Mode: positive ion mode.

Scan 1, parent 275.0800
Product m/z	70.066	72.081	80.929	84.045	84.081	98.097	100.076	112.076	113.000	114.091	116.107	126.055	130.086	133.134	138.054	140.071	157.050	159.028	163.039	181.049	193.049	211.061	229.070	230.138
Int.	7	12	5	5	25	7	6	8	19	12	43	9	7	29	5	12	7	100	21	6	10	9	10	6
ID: Small ions: 140.071 C7H10NO2+, 130.086 C6H12NO2+, 126.055 C6H8NO2+, 116.107 C6H14NO+, 114.091 C6H12NO+, 112.076 C6H10NO+, 100.076 C5H10NO+, 98.097 C6H12N+, 84.081 C5H10N+, 72.081 C4H10N+, 70.066 C4H8N+. Possible markers: 84.081 (lysine or pipecolate immonium). No formula scored well. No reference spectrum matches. Eluted at 26 s.

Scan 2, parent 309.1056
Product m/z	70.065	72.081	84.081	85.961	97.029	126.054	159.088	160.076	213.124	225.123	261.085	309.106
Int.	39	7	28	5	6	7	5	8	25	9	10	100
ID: Tentative composition C12H18N2NaO6+. Another ion of the same compound would help confirm this. Confidence 0.78. Eluted at 26 s.
Peaks: 70.065: C4H8N+; 72.081: C4H10N+; 84.081: C5H10N+; 97.029: C5H5O2+; 160.076: C10H10NO+; 213.124: C10H17N2O3+; 225.123: C11H17N2O3+; 261.085: C11H14N2NaO4+; 309.106: precursor

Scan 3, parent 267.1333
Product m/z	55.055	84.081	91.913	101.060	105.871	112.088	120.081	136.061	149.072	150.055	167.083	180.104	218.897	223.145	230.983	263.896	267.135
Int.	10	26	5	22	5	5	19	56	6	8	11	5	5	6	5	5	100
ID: Tentative composition C13H19N2O4+. Another ion of the same compound would help confirm this. Confidence 0.68. Eluted at 26 s.
Peaks: 55.055: C4H7+; 84.081: C5H10N+; 101.060: C5H9O2+; 120.081: C8H10N+; 149.072: C8H9N2O+; 150.055: C8H8NO2+; 267.135: precursor

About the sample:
Source: Rattus
Instrument: Q Exactive
Preparation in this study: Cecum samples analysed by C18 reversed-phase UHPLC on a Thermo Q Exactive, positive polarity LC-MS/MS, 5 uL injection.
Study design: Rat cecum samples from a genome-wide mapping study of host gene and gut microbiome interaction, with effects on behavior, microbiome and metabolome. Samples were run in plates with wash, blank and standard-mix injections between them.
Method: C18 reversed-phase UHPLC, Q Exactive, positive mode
Material: cecum
Project: SEED - Rat Cecum
Tags: SEED, CMI, rat, cecum
